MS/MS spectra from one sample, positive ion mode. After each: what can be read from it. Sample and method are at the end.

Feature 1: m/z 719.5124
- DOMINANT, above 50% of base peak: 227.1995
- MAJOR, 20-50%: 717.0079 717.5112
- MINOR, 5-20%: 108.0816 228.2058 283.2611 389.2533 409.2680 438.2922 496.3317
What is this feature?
By mass alone: 108.0816 C7H10N+. Formula: undetermined. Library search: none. Eluted at 7.2 min.

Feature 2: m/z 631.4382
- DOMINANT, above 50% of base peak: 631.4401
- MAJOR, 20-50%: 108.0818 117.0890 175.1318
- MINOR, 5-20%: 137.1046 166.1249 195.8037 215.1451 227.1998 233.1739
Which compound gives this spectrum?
By mass alone: 108.0818 C7H10N+. Formula: undetermined. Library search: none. Eluted at 7.4 min.

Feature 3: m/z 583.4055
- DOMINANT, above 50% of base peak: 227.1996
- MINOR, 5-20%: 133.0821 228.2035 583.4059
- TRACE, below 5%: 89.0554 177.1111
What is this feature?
C29H59O11+; most likely C29H58O11 as [M+H]+. No structure assigned. Eluted at 4.5 min.
Candidates for C29H58O11 [M+H]+, with the chance of each: CCCCCCCCCCCC(=O)OCCOCCOCCOCC(O)COCCOCCOCCOCCO (in silico), p=0.13 | CCCCCCCCCCCC(=O)OCCOC(COCCOCCO)COCCOCCOCCOCCO (in silico), p=0.04 | other, p=0.83

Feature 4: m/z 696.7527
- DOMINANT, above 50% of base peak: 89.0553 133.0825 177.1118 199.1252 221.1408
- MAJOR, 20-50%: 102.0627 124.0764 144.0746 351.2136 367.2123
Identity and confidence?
By mass alone: 144.0746 C5H10N3O2+, 124.0764 C7H10NO+. Formula: undetermined. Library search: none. Eluted at 3.2 min.

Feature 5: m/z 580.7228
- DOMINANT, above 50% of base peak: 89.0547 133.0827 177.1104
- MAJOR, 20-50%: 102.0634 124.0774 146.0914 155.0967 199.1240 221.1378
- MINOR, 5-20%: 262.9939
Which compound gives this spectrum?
Formula: undetermined. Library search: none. Eluted at 5.3 min.

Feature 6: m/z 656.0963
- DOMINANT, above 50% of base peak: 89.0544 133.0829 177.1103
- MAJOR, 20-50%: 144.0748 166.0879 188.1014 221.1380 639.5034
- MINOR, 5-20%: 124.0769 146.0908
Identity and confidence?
By mass alone: 144.0748 C5H10N3O2+, 124.0769 C7H10NO+. Formula: undetermined. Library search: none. Eluted at 5.6 min.

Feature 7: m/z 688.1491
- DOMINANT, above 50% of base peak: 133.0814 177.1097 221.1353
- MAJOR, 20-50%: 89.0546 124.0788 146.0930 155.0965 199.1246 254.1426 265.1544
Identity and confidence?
Formula: undetermined. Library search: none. Eluted at 3.3 min.

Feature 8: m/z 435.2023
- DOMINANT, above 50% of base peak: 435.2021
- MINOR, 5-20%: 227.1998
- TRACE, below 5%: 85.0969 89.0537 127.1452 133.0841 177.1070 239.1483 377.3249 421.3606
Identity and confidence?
Tentative formulas, best first: C23H31O8+ (48% of fragment height). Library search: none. Eluted at 5.0 min.

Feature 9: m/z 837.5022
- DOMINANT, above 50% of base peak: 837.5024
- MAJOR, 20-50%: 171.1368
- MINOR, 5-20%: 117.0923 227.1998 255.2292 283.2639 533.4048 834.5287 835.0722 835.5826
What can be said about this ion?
Formula: undetermined. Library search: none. Eluted at 6.7 min.

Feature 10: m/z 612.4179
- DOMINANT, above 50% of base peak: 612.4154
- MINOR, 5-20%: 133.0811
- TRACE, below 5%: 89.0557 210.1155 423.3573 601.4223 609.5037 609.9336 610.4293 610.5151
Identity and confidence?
Formula: undetermined. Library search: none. Eluted at 6.3 min.

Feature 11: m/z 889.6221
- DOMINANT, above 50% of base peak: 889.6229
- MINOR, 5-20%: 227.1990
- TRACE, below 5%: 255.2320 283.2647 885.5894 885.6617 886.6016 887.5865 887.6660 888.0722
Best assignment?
Ion formula probably C46H90NaO14+. This spectrum alone may not be enough to confirm it. Eluted at 6.3 min.

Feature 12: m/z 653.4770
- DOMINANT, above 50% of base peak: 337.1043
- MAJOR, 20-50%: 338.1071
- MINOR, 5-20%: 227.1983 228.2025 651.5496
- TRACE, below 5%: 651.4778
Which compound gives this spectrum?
Tentative formulas, best first: C41H65O6+ (57% of fragment height). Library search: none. Eluted at 7.3 min.

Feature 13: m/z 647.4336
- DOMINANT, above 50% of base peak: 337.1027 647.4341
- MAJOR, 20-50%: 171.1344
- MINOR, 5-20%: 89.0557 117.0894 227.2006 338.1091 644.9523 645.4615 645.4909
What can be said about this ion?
Formula: undetermined. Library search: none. Eluted at 6.4 min.

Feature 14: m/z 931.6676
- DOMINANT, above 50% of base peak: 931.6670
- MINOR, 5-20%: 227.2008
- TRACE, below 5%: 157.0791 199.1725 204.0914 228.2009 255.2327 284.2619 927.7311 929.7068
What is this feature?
Formula: undetermined. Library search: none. Eluted at 6.9 min.

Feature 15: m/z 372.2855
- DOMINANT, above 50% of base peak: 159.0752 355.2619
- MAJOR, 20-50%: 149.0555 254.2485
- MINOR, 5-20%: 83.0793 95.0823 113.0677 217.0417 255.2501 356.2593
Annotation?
C19H38N3O4+; most likely C19H37N3O4 as [M+H]+. No structure assigned. Eluted at 4.0 min.

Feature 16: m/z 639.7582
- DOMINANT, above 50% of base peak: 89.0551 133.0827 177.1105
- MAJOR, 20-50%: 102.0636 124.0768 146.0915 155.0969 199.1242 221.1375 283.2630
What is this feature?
By mass alone: 124.0768 C7H10NO+. Formula: undetermined. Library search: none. Eluted at 5.3 min.

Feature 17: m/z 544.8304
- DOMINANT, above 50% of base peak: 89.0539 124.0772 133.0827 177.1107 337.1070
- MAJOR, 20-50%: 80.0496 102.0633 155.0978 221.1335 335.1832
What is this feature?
By mass alone: 80.0496 C5H6N+. Formula: undetermined. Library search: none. Eluted at 3.3 min.

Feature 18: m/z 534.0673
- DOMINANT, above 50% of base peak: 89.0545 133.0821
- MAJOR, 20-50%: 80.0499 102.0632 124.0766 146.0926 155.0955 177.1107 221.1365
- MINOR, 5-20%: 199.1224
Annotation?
By mass alone: 124.0766 C7H10NO+, 80.0499 C5H6N+. Formula: undetermined. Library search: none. Eluted at 3.2 min.

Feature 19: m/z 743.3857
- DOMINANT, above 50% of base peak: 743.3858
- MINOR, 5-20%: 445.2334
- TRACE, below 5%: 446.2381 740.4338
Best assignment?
Formula: undetermined. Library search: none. Eluted at 4.9 min.

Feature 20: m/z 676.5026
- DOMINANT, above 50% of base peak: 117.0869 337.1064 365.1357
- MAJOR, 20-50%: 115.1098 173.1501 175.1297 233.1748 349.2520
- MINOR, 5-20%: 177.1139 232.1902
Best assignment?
Formula: undetermined. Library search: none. Eluted at 6.7 min.

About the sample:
Sample origin: Homo sapiens
Mass spectrometer: maXis
Study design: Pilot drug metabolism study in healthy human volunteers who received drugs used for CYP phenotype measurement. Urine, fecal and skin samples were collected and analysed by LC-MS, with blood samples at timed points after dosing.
Material: skin
Clinical group: healthy
Project: DrugMetabolism
